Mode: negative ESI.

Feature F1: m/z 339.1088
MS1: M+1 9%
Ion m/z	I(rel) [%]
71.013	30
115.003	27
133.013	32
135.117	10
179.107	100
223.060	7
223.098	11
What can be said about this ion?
Ion C16H19O8-, likely [M-H]- of C16H20O8; structure open. Estimated probability 0.87. Retention time: 6.9 min. CE 30.
Peaks: 223.060: C11H11O5- (C5H8O3 lost) | 179.107: C11H15O2- (C5H4O6 lost) | 135.117: C10H15- | 133.013: C4H5O5- | 115.003: C4H3O4- | 71.013: C3H3O2-

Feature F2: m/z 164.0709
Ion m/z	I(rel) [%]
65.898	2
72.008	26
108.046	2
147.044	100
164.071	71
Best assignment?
[M-H]- of C9H11NO2, probably Phenylalanine, NC(Cc1ccccc1)C(=O)O. A better scan would help confirm this. Estimated probability 0.76. Retention time: 6.9 min. CE 30.
Peaks: 164.071: precursor | 147.044: C9H7O2- (NH3 lost) | 72.008: C2H2NO2- (C7H8 lost)
Structure candidates for C9H11NO2 [M-H]-, most likely first: Phenylalanine, NC(Cc1ccccc1)C(=O)O 0.76 | something else 0.24

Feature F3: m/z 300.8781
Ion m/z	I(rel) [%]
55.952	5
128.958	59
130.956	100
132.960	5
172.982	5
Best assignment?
Likely inorganic or metal-containing ion. A better scan would help confirm this. Estimated probability 0.78. Retention time: 6.9 min. CE 30.

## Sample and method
Organism: Arabidopsis thaliana
Instrument: Thermo Q Exactive HF hybrid Orbitrap
Material: plant tissue
Method: HILIC amide, negative mode
Project: Arabidopsis Nit1 knockout metabolomics
